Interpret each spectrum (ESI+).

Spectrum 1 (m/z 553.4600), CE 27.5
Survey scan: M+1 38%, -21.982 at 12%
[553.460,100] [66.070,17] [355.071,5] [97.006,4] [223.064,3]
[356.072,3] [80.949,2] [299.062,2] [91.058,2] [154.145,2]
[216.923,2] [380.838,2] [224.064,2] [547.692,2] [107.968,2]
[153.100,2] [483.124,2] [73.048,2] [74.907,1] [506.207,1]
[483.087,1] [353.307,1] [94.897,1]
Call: Ion formula C35H62NaO3+; adduct and structure open. This ion alone may not settle the call. tR 29.1 min.

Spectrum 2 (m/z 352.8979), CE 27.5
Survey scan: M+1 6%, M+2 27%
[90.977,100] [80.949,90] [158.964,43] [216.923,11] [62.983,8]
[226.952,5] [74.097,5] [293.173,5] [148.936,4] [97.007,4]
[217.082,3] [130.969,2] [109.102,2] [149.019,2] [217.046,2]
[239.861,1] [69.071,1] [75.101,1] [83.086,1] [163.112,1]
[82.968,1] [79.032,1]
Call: Reads as inorganic or metal-containing ion. Estimated probability 0.80. tR 29.1 min.

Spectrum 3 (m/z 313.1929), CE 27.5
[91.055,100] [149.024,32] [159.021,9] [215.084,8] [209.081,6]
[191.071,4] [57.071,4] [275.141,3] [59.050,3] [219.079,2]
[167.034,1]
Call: Small ions: 91.055 C7H7+. Often a marker: 91.055 (benzyl or tropylium); isomers are possible. Tentative formulas, best first: C17H30O3P+, score 0.30. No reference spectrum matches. The spectrum may be mixed. tR 29.1 min.

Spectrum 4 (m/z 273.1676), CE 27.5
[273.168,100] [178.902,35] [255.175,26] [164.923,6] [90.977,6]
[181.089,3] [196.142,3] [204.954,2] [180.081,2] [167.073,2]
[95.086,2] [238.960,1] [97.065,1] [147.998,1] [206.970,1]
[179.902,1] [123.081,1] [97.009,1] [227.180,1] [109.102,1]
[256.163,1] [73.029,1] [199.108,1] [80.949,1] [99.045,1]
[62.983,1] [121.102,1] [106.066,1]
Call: Ion formula C12H26NaO5+; adduct and structure open. This ion alone may not settle the call. The spectrum may be mixed. tR 29.1 min.

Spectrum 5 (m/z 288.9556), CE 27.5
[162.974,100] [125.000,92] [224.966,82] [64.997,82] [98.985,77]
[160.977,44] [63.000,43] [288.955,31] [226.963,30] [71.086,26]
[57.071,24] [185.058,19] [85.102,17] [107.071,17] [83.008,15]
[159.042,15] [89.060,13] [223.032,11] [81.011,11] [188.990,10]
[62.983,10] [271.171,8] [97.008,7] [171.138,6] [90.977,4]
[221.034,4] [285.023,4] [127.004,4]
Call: Small ions: 85.102 C6H13+. No confident formula. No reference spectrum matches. The spectrum may be mixed. tR 29.1 min.

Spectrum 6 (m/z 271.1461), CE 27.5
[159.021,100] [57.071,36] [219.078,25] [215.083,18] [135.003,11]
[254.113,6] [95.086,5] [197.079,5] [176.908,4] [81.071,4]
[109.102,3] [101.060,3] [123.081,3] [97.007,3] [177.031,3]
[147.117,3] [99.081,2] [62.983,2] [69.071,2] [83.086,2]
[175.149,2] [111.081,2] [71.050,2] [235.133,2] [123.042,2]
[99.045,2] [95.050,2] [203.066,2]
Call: Small ions: 95.086 C7H11+. No confident formula. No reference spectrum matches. The spectrum may be mixed. tR 29.1 min.

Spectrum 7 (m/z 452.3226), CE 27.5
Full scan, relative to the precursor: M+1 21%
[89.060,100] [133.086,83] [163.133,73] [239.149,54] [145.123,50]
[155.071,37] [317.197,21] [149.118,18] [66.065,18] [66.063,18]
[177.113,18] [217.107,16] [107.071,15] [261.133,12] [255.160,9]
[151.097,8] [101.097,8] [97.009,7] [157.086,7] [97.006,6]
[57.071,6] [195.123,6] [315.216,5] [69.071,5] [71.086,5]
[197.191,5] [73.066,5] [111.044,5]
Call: [M+NH4]+ of C22H42O8, probably Bis[2-(2-butoxyethoxy)ethyl] hexandioate, CCCCOCCOCCOC(=O)CCCCC(=O)OCCOCCOCCCC. Estimated probability 0.71. tR 29.1 min.
Assigned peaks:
- m/z 57.071 C4H9+ (*CCCC)
- m/z 69.071 C5H9+
- m/z 71.086 C5H11+
- m/z 73.066 C4H9O+ (*OCCCC)
- m/z 89.060 C4H9O2+
- m/z 101.097 C6H13O+ (*CCOCCCC)
- m/z 107.071 C4H11O3+
- m/z 111.044 C6H7O2+
- m/z 133.086 C6H13O3+
- m/z 145.123 C8H17O2+ (*CCOCCOCCCC)
- m/z 149.118 C7H17O3+
- m/z 151.097 C6H15O4+
- m/z 155.071 C8H11O3+
- m/z 157.086 C8H13O3+
- m/z 163.133 C8H19O3+ (*OCCOCCOCCCC)
- m/z 177.113 C8H17O4+
- m/z 195.123 C8H19O5+
- m/z 197.191 C13H25O+
- m/z 217.107 C10H17O5+
- m/z 239.149 C10H23O6+
Candidates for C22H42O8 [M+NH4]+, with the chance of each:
- Bis[2-(2-butoxyethoxy)ethyl] hexandioate, CCCCOCCOCCOC(=O)CCCCC(=O)OCCOCCOCCCC: 71%
- other: 29%

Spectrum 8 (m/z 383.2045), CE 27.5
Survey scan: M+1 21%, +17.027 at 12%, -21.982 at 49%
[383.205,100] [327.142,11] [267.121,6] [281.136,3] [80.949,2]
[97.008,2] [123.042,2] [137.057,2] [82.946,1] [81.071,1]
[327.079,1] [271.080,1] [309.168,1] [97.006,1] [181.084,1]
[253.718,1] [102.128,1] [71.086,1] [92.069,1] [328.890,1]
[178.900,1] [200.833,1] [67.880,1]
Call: [M+Na]+ of C18H32O7, probably Tributyl citrate, CCCCOC(=O)CC(O)(CC(=O)OCCCC)C(=O)OCCCC. Likely class: Carboxylic acids and derivatives. Estimated probability 0.82. tR 29.1 min.
Assigned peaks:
- m/z 71.086 C5H11+
- m/z 81.071 C6H9+
- m/z 123.042 C5H8NaO2+
- m/z 137.057 C6H10NaO2+
- m/z 181.084 C8H14NaO3+
- m/z 267.121 C12H20NaO5+
- m/z 271.080 C10H16NaO7+
- m/z 281.136 C13H22NaO5+
- m/z 309.168 C15H26NaO5+
- m/z 327.142 C14H24NaO7+
- m/z 383.205 C18H32NaO7+ precursor
Candidates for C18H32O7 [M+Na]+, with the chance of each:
- Tributyl citrate, CCCCOC(=O)CC(O)(CC(=O)OCCCC)C(=O)OCCCC: 82%
- tris(2-methylpropyl) 2-hydroxypropane-1,2,3-tricarboxylate, CC(C)COC(=O)CC(O)(CC(=O)OCC(C)C)C(=O)OCC(C)C: 5%
- other: 13%

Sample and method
Source: Homo sapiens
MS platform: Thermo Q Exactive Orbitrap
Strain: TERT-hWA
Extract: ACN phase
Treatment: adipogenic differentiation cocktail
Material: Adipocyte spheroids
Method: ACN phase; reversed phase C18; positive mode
Time: day 0
Study: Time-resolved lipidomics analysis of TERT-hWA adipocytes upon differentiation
